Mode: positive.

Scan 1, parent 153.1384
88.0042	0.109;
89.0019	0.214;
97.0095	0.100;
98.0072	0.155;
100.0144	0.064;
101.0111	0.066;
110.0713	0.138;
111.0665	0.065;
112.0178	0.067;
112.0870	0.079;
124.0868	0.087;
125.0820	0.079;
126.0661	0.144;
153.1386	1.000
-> Best ion formula, uncertain: C9H17N2+. This scan alone may not settle the call. RT 9.8 min.

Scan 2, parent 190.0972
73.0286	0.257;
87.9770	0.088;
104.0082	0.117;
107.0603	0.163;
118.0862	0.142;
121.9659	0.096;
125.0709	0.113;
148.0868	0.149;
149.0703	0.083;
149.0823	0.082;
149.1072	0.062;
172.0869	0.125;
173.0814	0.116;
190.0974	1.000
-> Ion formula C10H12N3O+; adduct and structure open. RT 9.8 min.

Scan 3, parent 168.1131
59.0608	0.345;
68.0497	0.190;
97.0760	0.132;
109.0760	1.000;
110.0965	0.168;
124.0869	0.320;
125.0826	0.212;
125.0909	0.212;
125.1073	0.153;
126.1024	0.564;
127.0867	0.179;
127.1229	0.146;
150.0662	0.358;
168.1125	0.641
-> Ion C8H14N3O+, likely [M+H]+ of C8H13N3O; structure open. RT 9.8 min.
Assigned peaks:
59.0608 C2H7N2+
68.0497 C4H6N+
97.0760 C5H9N2+ loss of C3H5NO
109.0760 C6H9N2+ loss of C2H5NO
110.0965 C7H12N+ loss of CH2N2O
124.0869 C6H10N3+ loss of C2H4O
125.1073 C7H13N2+ loss of HNCO
126.1024 C6H12N3+ loss of C2H2O
127.0867 C6H11N2O+ loss of C2H3N
168.1125 C8H14N3O+ precursor

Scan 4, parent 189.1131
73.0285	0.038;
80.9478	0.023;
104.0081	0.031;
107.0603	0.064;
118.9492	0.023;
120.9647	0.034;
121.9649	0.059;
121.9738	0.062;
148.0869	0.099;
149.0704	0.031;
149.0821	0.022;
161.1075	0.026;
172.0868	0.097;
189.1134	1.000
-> Ion formula C10H13N4+; adduct and structure open. Possibly formed in the source. RT 9.8 min.

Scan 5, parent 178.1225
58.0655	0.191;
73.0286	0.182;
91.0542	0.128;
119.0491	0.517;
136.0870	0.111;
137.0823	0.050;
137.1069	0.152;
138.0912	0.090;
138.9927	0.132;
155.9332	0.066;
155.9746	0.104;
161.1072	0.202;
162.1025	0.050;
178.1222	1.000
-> Ion formula C11H16NO+; adduct and structure open. RT 9.8 min.

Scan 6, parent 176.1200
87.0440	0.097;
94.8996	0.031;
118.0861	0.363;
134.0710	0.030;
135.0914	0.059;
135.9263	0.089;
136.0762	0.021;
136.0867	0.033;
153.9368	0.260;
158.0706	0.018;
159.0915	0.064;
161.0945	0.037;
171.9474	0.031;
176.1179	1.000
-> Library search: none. No formula scored well. Low-mass fragments fit 159.0915 C10H11N2+, 136.0867 C7H10N3+. RT 9.8 min.

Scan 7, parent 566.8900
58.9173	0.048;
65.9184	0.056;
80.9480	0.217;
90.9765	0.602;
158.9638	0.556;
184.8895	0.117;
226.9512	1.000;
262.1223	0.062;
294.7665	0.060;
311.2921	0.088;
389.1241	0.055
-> Likely inorganic or metal-containing ion. RT 9.8 min.

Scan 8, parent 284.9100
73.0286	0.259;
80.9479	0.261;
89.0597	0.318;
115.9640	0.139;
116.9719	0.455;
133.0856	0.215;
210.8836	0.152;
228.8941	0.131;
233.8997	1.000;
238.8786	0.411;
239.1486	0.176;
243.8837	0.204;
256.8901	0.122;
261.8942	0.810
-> Likely inorganic or metal-containing ion. RT 9.9 min.

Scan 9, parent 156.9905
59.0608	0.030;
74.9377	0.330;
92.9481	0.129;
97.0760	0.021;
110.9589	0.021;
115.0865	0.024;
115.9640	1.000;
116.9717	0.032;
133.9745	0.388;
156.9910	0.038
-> Likely inorganic or metal-containing ion. RT 9.9 min.

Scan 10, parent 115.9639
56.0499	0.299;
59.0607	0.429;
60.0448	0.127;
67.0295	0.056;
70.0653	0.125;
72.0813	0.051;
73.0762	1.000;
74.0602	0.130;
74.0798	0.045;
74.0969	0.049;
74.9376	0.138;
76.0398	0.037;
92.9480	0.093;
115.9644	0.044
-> Probably not a sample metabolite as such: nickel adduct ion, NiC2H4NO+. This scan alone may not settle the call. RT 9.9 min.

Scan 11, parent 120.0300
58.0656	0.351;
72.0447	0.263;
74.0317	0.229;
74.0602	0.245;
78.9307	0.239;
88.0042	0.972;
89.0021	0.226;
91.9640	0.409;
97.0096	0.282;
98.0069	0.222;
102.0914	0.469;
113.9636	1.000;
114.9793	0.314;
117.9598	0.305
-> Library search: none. No formula scored well. Mass differences fit CH4O to 88.0042. Low-mass fragments fit 72.0447 C3H6NO+. RT 9.9 min.

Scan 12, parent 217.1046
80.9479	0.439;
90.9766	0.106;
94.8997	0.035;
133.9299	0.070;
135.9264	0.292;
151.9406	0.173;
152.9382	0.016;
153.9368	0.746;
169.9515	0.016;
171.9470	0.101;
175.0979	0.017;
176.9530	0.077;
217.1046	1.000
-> Likely inorganic or metal-containing ion. RT 9.9 min.

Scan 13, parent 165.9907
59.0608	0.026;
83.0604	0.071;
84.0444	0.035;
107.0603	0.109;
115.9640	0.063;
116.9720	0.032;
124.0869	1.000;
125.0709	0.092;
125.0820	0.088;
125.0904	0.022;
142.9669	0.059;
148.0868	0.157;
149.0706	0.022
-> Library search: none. No formula scored well. RT 9.9 min.

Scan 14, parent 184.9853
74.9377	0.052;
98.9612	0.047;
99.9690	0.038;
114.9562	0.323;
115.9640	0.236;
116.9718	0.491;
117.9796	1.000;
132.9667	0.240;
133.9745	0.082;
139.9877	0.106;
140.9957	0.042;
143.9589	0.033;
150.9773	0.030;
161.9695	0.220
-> Likely inorganic or metal-containing ion. RT 9.9 min.

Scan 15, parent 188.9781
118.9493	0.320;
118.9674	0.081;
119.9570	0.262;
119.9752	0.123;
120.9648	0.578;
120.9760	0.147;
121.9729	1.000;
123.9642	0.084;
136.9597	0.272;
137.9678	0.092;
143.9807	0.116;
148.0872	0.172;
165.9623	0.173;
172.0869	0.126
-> Likely inorganic or metal-containing ion. RT 9.9 min.

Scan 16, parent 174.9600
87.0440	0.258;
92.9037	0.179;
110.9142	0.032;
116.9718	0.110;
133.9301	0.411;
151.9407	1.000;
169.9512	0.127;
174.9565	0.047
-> Likely inorganic or metal-containing ion. RT 9.9 min.

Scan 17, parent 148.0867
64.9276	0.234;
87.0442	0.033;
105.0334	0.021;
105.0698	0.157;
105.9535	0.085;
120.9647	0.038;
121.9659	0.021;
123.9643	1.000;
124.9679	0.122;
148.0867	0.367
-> Best ion formula, uncertain: C8H10N3+. Possibly formed in the source. Some main peaks are unassigned, so the spectrum may be mixed. RT 9.9 min.

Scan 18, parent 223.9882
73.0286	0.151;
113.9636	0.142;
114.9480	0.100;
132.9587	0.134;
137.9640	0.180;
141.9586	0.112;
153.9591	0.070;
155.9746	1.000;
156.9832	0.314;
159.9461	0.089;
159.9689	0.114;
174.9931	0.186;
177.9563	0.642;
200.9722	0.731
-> Likely inorganic or metal-containing ion. RT 9.9 min.

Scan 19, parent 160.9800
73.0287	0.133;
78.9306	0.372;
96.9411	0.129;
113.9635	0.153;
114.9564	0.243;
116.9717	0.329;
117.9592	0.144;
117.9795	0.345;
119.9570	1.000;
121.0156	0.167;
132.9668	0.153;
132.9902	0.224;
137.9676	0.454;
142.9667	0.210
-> Likely inorganic or metal-containing ion. RT 10.0 min.

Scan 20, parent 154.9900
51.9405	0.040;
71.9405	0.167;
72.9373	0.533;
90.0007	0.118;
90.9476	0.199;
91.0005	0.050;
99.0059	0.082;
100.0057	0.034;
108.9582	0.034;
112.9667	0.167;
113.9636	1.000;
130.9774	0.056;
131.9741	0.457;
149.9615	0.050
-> Likely inorganic or metal-containing ion. RT 10.0 min.

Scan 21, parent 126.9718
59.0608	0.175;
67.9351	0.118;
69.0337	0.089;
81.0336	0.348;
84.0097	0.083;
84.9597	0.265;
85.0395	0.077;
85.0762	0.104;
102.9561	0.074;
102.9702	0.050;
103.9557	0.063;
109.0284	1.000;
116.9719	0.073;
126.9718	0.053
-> Likely inorganic or metal-containing ion. This scan alone may not settle the call. RT 10.0 min.

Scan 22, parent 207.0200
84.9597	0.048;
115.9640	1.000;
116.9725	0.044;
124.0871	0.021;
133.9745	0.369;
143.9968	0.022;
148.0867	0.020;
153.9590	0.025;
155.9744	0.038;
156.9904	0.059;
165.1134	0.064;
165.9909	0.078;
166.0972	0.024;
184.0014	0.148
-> Likely inorganic or metal-containing ion. This scan alone may not settle the call. RT 10.0 min.

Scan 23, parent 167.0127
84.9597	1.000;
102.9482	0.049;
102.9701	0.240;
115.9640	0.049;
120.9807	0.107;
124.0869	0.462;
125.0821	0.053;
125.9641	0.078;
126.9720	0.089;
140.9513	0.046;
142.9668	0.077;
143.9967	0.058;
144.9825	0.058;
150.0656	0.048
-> Likely inorganic or metal-containing ion. RT 10.0 min.

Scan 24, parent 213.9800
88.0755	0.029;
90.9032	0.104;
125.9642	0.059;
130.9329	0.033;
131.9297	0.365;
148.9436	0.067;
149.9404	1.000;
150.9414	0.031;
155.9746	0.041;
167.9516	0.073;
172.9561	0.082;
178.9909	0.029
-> Likely inorganic or metal-containing ion. RT 10.1 min.

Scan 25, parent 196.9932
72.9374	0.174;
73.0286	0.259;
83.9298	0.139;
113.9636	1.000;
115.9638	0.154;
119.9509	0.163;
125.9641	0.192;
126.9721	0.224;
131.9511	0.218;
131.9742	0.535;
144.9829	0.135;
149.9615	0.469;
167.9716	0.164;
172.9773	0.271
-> Likely inorganic or metal-containing ion. RT 10.1 min.

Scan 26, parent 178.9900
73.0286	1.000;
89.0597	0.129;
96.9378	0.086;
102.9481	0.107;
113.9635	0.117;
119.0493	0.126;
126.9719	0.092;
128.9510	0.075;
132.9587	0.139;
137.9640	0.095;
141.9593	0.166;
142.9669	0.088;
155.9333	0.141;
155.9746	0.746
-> Likely inorganic or metal-containing ion. RT 10.1 min.

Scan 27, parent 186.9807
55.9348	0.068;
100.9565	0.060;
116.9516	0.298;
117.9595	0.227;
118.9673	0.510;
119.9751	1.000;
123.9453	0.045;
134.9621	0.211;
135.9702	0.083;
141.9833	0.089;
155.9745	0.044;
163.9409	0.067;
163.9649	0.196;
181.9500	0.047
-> Likely inorganic or metal-containing ion. RT 10.1 min.

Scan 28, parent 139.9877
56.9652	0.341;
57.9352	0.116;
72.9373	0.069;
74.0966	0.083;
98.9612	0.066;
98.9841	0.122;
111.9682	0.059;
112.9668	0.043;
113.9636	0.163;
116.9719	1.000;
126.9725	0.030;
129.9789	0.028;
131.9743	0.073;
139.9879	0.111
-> Likely inorganic or metal-containing ion. RT 10.1 min.

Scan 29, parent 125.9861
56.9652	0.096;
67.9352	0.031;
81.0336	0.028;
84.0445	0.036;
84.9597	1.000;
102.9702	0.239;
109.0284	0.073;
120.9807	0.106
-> Probably not a sample metabolite as such: calcium adduct ion, CaC3H4NO2+. RT 10.1 min.

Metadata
Instrument: Q Exactive
This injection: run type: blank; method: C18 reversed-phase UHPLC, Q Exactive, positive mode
Data set: EMP 500 Metabolomics
Tags: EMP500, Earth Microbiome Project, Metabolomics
